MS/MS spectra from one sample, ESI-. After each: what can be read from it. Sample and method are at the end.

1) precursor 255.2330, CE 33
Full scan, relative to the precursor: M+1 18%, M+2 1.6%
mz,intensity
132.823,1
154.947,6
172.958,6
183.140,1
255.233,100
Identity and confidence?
Ion formula probably C16H31O2-. RT 11.8 min.

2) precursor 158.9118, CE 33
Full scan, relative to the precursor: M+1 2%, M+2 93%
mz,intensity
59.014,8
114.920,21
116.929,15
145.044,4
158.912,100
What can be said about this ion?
Likely inorganic or metal-containing ion. RT 11.9 min.

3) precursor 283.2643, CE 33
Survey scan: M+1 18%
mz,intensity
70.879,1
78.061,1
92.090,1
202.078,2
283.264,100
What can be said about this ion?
Composition C18H35O2-; not identified further. RT 11.9 min.

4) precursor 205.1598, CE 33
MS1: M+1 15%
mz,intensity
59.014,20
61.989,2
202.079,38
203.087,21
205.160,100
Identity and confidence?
Composition C14H21O-; not identified further. A better scan would help confirm this. RT 11.9 min.

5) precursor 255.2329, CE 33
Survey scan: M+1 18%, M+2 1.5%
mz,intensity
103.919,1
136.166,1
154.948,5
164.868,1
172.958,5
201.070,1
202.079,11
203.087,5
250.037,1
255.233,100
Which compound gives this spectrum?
Likely formula C16H32O2 ([M-H]-, ion C16H31O2-). RT 11.9 min.

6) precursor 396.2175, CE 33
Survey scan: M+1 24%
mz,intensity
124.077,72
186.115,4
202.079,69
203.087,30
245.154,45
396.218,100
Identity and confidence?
Formula candidates: C24H30NO4- 0.64. The first would be C24H31NO4 as [M-H]-. Under C24H30NO4-: peaks explained: 245.154 C16H21O2-, 186.115 C9H16NO3-, 124.077 C7H10NO-. RT 11.9 min.

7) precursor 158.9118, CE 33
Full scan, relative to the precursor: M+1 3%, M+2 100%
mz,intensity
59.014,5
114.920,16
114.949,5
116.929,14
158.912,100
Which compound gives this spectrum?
Likely inorganic or metal-containing ion. RT 11.9 min.

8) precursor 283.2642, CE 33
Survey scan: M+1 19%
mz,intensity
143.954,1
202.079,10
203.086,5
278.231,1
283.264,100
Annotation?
Composition C18H35O2-; not identified further. RT 12.0 min.

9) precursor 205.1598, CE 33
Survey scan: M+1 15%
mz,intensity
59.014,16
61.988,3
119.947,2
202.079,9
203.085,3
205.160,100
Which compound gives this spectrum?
Composition C14H21O-; not identified further. A better scan would help confirm this. RT 12.0 min.

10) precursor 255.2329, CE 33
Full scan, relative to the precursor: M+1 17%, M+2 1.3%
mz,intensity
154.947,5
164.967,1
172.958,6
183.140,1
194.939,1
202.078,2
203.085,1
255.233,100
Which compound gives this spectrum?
Likely formula C16H32O2 ([M-H]-, ion C16H31O2-). RT 12.0 min.

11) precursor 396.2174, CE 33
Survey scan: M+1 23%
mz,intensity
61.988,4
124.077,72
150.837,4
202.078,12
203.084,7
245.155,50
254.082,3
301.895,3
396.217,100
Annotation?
Formula candidates: C24H30NO4- 0.69. The first would be C24H31NO4 as [M-H]-. Under C24H30NO4-: fragments: 254.082 C15H12NO3-, 245.155 C16H21O2-, 124.077 C7H10NO-. RT 12.0 min.

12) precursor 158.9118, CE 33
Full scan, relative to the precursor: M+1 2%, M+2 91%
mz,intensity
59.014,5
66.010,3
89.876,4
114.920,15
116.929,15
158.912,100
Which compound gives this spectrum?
Likely inorganic or metal-containing ion. RT 12.0 min.

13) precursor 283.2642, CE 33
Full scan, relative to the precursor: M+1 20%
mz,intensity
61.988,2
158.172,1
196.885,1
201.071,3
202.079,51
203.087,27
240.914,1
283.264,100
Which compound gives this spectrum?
Composition C18H35O2-; not identified further. RT 12.0 min.

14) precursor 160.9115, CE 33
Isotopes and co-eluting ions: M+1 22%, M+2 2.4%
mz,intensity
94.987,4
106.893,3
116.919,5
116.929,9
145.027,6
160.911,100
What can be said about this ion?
Likely inorganic or metal-containing ion. RT 12.1 min.

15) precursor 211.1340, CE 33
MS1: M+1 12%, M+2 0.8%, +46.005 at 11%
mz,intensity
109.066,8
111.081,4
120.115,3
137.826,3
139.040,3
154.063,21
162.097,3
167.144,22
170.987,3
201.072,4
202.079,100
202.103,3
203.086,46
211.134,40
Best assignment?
Neutral losses: CO2 to 167.144. Fragments: 167.144 C11H19O-, 111.081 C7H11O-, 109.066 C7H9O-. Likely formula C12H20O3 ([M-H]-, ion C12H19O3-). Much of the strong signal is not assigned to this ion. RT 12.1 min.

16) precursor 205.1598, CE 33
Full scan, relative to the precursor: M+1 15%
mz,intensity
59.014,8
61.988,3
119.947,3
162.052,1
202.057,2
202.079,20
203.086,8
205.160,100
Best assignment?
Composition C14H21O-; not identified further. RT 12.1 min.

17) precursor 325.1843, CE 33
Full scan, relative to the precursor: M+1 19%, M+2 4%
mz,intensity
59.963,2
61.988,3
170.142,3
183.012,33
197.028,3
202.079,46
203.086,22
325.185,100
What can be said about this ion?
Ion formula probably C18H29O3S-. A better scan would help confirm this. RT 12.1 min.

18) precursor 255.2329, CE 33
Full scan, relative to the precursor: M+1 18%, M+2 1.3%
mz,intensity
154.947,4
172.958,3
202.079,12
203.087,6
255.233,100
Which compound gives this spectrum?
Likely formula C16H32O2 ([M-H]-, ion C16H31O2-). RT 12.1 min.

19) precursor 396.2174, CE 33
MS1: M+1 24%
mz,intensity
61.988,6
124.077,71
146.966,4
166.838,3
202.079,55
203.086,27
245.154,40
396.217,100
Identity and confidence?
Formula candidates: C24H30NO4- 0.65. The first would be C24H31NO4 as [M-H]-. Under C24H30NO4-: fragment formulas: 245.154 C16H21O2-, 124.077 C7H10NO-. RT 12.1 min.

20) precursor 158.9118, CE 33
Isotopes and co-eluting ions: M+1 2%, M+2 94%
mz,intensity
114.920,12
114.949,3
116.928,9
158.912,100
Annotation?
Likely inorganic or metal-containing ion. RT 12.1 min.

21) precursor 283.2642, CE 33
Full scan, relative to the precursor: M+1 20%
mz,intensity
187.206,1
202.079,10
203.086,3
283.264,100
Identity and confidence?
Likely formula C18H36O2 ([M-H]-, ion C18H35O2-). RT 12.1 min.

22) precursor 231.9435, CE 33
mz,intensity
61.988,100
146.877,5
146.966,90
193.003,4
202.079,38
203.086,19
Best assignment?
Probably not a sample metabolite as such: salt cluster ion, N3O9Na2-. RT 12.2 min.

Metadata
Acquired on: Thermo Orbitrap Exploris 120
Sample metadata: run type: pooled QC; material: Colon; chromatography: HILIC; ACQUITY UPLC BEH Amide (150 x 2.1 mm, 1.7 μm)
Study: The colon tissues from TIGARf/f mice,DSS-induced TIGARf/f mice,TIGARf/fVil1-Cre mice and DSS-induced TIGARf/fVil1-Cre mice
